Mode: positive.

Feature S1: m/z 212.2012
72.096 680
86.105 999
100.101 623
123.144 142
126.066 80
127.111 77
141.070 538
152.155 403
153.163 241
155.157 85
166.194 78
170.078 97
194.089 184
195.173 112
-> Best ion formula, uncertain: C13H26NO+. Much of the strong signal is not assigned to this ion. Elutes at 28.8 min.

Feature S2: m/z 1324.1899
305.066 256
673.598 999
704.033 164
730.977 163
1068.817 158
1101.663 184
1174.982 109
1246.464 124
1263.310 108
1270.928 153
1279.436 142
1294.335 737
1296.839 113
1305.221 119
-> Best ion formula, uncertain: C90H156NaO4+. Another ion of the same compound would help confirm this. Elutes at 29.0 min.

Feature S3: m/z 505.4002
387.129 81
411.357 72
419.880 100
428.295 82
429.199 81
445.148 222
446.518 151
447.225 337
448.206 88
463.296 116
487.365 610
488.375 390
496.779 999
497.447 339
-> Best ion formula, uncertain: C30H53N2O4+. Elutes at 29.1 min.

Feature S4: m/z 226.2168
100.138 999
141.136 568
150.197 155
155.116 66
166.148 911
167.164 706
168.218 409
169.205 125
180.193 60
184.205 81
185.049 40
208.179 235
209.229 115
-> Best ion formula, uncertain: C14H28NO+. This scan alone may not settle the call. Much of the strong signal is not assigned to this ion. Elutes at 29.4 min.

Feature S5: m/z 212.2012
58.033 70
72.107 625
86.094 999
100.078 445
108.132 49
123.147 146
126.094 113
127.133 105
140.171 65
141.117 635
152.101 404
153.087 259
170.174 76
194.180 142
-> Best ion formula, uncertain: C13H26NO+. This scan alone may not settle the call. Much of the strong signal is not assigned to this ion. Elutes at 29.6 min.

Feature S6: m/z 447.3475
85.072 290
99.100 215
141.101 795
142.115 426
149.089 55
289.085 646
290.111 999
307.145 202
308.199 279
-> Best ion formula, uncertain: C28H47O4+. This scan alone may not settle the call. Much of the strong signal is not assigned to this ion. Elutes at 30.1 min.

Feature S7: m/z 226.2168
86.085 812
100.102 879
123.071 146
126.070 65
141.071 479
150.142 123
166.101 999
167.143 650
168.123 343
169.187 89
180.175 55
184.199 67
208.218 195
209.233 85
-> Best ion formula, uncertain: C14H28NO+. This scan alone may not settle the call. Much of the strong signal is not assigned to this ion. Elutes at 30.2 min.

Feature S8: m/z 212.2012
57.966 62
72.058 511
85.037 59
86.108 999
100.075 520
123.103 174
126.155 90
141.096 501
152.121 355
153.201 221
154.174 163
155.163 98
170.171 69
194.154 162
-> Best ion formula, uncertain: C13H26NO+. This scan alone may not settle the call. Elutes at 30.2 min.

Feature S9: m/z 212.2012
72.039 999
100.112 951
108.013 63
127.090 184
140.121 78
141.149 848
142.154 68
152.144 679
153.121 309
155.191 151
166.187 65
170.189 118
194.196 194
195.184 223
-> Best ion formula, uncertain: C13H26NO+. Elutes at 30.8 min.

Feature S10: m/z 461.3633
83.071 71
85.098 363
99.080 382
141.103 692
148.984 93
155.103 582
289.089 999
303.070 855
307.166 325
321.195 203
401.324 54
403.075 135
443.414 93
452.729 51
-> Best ion formula, uncertain: C29H49O4+. Another ion of the same compound would help confirm this. Much of the strong signal is not assigned to this ion. Elutes at 30.9 min.

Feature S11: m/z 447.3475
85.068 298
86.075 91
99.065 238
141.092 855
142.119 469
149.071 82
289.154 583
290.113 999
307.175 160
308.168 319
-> Best ion formula, uncertain: C28H47O4+. Much of the strong signal is not assigned to this ion. Elutes at 31.4 min.

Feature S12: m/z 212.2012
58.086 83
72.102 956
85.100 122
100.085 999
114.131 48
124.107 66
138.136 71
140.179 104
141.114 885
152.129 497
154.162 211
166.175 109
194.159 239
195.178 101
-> Best ion formula, uncertain: C13H26NO+. This scan alone may not settle the call. Much of the strong signal is not assigned to this ion. Elutes at 31.7 min.

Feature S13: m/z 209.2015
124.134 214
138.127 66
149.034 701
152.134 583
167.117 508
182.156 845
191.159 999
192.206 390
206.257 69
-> Best ion formula, uncertain: C13H25N2+. This scan alone may not settle the call. Elutes at 31.8 min.

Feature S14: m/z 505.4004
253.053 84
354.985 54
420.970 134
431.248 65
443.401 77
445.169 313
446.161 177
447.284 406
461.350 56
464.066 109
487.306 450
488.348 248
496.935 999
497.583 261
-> Best ion formula, uncertain: C30H53N2O4+. This scan alone may not settle the call. Much of the strong signal is not assigned to this ion. Elutes at 31.9 min.

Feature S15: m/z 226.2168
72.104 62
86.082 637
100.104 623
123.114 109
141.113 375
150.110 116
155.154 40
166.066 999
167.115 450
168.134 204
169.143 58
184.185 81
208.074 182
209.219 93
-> Best ion formula, uncertain: C14H28NO+. This scan alone may not settle the call. Much of the strong signal is not assigned to this ion. Elutes at 32.0 min.

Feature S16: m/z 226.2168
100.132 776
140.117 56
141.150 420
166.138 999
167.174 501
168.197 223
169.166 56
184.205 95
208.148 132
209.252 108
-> Best ion formula, uncertain: C14H28NO+. This scan alone may not settle the call. Much of the strong signal is not assigned to this ion. Elutes at 32.4 min.

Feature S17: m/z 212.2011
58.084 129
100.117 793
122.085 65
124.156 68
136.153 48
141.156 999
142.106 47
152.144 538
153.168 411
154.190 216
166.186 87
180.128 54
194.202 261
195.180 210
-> Best ion formula, uncertain: C13H26NO+. Much of the strong signal is not assigned to this ion. Elutes at 32.5 min.

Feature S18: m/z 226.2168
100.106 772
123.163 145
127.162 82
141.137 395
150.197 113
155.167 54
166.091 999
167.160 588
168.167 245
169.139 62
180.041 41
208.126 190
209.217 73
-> Best ion formula, uncertain: C14H28NO+. This scan alone may not settle the call. Much of the strong signal is not assigned to this ion. Elutes at 33.2 min.

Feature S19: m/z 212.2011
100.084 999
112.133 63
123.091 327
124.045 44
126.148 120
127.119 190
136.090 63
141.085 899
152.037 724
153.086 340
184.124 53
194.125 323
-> Best ion formula, uncertain: C13H26NO+. Much of the strong signal is not assigned to this ion. Elutes at 33.2 min.

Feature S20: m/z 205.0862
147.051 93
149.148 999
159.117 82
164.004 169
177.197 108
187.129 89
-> Best ion formula, uncertain: C12H13O3+. This scan alone may not settle the call. Much of the strong signal is not assigned to this ion. Elutes at 33.2 min.

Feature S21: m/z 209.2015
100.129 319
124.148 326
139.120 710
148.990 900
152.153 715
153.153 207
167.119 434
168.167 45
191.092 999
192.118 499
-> Best ion formula, uncertain: C13H25N2+. This scan alone may not settle the call. Elutes at 33.3 min.

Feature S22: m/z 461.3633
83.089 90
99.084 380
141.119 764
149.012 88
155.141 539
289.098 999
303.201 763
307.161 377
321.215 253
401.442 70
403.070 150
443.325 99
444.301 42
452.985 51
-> Best ion formula, uncertain: C29H49O4+. Another ion of the same compound would help confirm this. Much of the strong signal is not assigned to this ion. Elutes at 33.8 min.

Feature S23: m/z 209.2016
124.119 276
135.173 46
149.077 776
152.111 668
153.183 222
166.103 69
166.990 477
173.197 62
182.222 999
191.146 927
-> Reads as siloxane background ion. This scan alone may not settle the call. Confidence 0.93. Elutes at 33.9 min.

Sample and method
Organism: Homo sapiens
Acquired on: LTQ Velos ETD
Material: cerebrospinal fluid
Method: LC-MS/MS lipidomics, positive mode
Clinical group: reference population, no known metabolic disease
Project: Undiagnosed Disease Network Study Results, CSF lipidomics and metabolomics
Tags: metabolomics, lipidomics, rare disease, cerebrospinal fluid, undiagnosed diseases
